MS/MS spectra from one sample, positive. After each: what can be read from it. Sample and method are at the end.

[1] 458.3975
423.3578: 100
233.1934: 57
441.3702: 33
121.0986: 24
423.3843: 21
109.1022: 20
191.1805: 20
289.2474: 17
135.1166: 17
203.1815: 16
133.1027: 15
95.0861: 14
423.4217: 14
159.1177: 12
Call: Tentative composition C30H52NO2+. RT 9.1 min.

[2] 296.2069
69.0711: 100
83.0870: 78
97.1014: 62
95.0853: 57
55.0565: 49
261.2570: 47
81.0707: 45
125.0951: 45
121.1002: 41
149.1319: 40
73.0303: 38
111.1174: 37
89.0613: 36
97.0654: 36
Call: Ranked ion formulas (unconfirmed): C13H30NO6+ 0.55. If C13H30NO6+: fragments: 149.1319 C11H17+, 125.0951 C8H13O+, 121.1002 C9H13+, 111.1174 C8H15+, 97.1014 C7H13+, 97.0654 C6H9O+, 95.0853 C7H11+, 89.0613 C4H9O2+, 83.0870 C6H11+, 81.0707 C6H9+, 69.0711 C5H9+. RT 9.1 min.

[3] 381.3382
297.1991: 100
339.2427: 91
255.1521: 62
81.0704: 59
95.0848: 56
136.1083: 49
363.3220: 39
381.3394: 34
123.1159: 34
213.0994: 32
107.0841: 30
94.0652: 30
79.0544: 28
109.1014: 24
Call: Small ions: 109.1014 C8H13+, 94.0652 C6H8N+, 81.0704 C6H9+, 79.0544 C6H7+. RT 9.2 min.

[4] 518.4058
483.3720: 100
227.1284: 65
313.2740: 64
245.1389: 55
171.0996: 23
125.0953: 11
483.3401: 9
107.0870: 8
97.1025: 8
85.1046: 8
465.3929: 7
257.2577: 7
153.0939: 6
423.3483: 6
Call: Tentative composition C28H56NO7+. RT 9.1 min.
Peaks:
97.1025 C7H13+
107.0870 C8H11+
125.0953 C8H13O+
227.1284 C12H19O4+
245.1389 C12H21O5+
313.2740 C19H37O3+
423.3483 C26H47O4+ (loss of C2H9NO3)
483.3720 C28H51O6+ (loss of H2O + NH3)

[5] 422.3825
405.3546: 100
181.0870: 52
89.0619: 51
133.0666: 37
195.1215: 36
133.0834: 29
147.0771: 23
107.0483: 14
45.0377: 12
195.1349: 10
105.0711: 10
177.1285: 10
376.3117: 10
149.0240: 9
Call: C23H52NO5+; most likely C23H48O5 as [M+NH4]+. No structure assigned. RT 9.2 min.

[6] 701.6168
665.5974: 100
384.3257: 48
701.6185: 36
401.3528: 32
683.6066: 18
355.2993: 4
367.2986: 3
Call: Tentatively CCCCCCC(O)CCCCCCCCCCC(=O)NCc1cccc(CNC(=O)CCCCCCCCCCC(O)CCCCCC)c1 or a related isomer (C44H80N2O4, [M+H]+). Likely class: Fatty Acyls. Confidence 0.55. RT 9.1 min.
Peaks:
384.3257 C26H42NO+
401.3528 C26H45N2O+
665.5974 C44H77N2O2+ (loss of 2 H2O)
683.6066 C44H79N2O3+ (loss of H2O)
701.6185 precursor
Structure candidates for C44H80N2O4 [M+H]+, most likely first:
CCCCCCC(O)CCCCCCCCCCC(=O)NCc1cccc(CNC(=O)CCCCCCCCCCC(O)CCCCCC)c1 0.55
CCCCCCC(O)CCCCCCCCCCC(=O)NCc1ccc(CNC(=O)CCCCCCCCCCC(O)CCCCCC)cc1 0.05
other 0.40

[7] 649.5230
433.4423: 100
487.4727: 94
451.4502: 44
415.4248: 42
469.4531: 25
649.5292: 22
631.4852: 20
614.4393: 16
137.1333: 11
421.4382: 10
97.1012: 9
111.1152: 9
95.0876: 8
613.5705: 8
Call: Precursor loses C6H10O5 to 487.4727. Small ions: 137.1333 C10H17+, 97.1012 C7H13+. RT 9.2 min.

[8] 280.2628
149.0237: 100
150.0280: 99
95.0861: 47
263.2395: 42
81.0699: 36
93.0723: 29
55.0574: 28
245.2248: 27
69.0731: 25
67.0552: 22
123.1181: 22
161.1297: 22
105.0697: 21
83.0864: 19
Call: Ion formula C18H34NO+; adduct and structure open. RT 9.1 min.

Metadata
Source given for the study: unidentified soil organisms
Acquired on: TripleTOF 5600
Material: soil
Method: positive mode, TripleTOF 5600
Data set: Nitrogen deposition soil samples
